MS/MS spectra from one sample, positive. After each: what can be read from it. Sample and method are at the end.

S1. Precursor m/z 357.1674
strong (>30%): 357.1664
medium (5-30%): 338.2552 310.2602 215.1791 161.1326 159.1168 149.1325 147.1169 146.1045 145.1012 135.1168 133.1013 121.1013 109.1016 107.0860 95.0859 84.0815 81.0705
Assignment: Fragments with one fitting formula: 161.1326 C12H17+, 159.1168 C12H15+, 149.1325 C11H17+, 147.1169 C11H15+, 145.1012 C11H13+, 135.1168 C10H15+, 133.1013 C10H13+, 121.1013 C9H13+, 109.1016 C8H13+, 107.0860 C8H11+, 95.0859 C7H11+. Formula: undetermined. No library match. Elutes at 330 s.

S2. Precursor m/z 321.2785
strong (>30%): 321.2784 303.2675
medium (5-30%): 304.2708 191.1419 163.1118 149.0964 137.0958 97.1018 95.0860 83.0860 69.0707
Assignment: Likely formula C21H36O2 ([M+H]+, ion C21H37O2+). Elutes at 440 s.

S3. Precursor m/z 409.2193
strong (>30%): 409.2199 [C20H34NaO7+ (precursor)]
medium (5-30%): 391.2090 [C20H32NaO6+] 240.1090 180.1027 143.0855 [C11H11+] 95.0859 [C7H11+] 93.0702 [C7H9+] 81.0702 [C6H9+]
weak (<5%): 129.8746 90.0892 56.0811
Assignment: Ion formula probably C20H34NaO7+. Confidence 0.67. Elutes at 216 s.

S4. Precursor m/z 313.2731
strong (>30%): 263.2368 [C18H31O+] 245.2254 147.1169 [C11H15+] 133.1010 [C10H13+] 123.1170 [C9H15+] 121.1011 [C9H13+] 109.1015 [C8H13+] 97.1015 [C7H13+] 95.0859 [C7H11+] 83.0861 [C6H11+] 81.0704 [C6H9+] 76.0763 69.0705 [C5H9+] 57.0707 [C4H9+] 55.0551 [C4H7+]
medium (5-30%): 149.1322 [C11H17+] 111.1170 [C8H15+] 107.0858 [C8H11+]
Assignment: Composition C19H37O3+; not identified further. Confidence 1.00. Elutes at 449 s.

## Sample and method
Organism or sample type: Rattus norvegicus
Instrument: Q Exactive
Study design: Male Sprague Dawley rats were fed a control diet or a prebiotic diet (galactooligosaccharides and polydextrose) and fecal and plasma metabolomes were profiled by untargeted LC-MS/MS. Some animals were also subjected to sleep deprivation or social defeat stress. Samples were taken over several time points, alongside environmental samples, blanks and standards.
Preparation in this study: Feces extracted in 50% methanol with bead homogenization, lyophilized, resuspended in 50% MeOH with sulfadimethoxine. Plasma extracted in 80% methanol. Vanquish UHPLC, Kinetex C18 column, Q Exactive, positive mode.
Sample: extract: methanol-water methanol-water (1:1); time: time point 2; treatment: prebiotic diet (GOS and polydextrose); method: C18 reverse phase, positive mode, Q Exactive; material: feces; latitude and longitude as deposited: 42.06 N, 87.67 W; strain: Sprague Dawley
Study: ONR Primary - Stool and Plasma
Keywords: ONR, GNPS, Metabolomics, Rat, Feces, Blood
